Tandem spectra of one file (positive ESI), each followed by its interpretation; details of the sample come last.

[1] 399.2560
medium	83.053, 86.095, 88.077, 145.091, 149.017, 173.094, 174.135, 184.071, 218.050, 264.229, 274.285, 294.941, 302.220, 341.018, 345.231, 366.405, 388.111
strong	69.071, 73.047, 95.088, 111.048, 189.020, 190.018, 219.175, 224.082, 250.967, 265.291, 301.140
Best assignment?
Ion formula probably C25H35O4+. Much of the strong signal is not assigned to this ion. Eluted at 12.2 min.

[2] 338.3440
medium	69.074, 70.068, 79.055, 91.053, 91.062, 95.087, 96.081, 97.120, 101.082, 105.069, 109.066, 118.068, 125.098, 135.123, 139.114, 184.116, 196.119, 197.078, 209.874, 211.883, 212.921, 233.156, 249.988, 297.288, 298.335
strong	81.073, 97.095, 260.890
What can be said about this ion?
Ion formula probably C22H44NO+. The call may need more than this one scan. Much of the strong signal is not assigned to this ion. Eluted at 8.9 min.

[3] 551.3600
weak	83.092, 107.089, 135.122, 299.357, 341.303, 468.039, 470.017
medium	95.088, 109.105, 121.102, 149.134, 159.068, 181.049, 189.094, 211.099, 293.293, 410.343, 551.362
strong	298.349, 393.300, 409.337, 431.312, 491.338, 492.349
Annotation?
Neutral losses: C2H4O2 to 491.338. Small ions: 149.134 C11H17+, 121.102 C9H13+. No confident formula. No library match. Eluted at 12.6 min.

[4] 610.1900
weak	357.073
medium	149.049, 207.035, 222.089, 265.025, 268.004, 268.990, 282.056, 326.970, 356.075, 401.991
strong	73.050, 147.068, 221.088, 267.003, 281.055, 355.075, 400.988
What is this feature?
Reads as siloxane background ion. Eluted at 13.5 min.

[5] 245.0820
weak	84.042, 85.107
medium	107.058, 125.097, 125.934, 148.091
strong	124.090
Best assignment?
Candidate ion formulas, none certain: C14H13O4+ (29% of fragment height). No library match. Eluted at 10.2 min.

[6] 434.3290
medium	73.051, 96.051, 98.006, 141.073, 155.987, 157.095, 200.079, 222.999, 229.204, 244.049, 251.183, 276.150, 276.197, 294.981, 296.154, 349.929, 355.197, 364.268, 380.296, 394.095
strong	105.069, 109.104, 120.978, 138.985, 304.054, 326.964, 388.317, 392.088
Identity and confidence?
Ion formula probably C26H44NO4+. Much of the strong signal is not assigned to this ion. Eluted at 12.0 min.

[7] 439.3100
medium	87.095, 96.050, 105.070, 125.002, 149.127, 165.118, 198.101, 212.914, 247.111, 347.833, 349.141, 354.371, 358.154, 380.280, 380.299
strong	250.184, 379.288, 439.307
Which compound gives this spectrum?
Neutral losses: C2H4O2 to 379.288. Small ions: 105.070 C8H9+. No confident formula. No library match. Eluted at 8.1 min.

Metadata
Instrument: Xevo G2 Q-Tof
Study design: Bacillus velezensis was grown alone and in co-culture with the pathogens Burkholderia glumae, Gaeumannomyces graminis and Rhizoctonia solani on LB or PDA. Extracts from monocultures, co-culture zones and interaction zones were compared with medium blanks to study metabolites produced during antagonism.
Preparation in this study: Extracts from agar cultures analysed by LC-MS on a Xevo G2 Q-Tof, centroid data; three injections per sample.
Sample: run type: medium control; medium: LB
Title: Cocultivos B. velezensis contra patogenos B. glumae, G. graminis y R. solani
Keywords: coculture
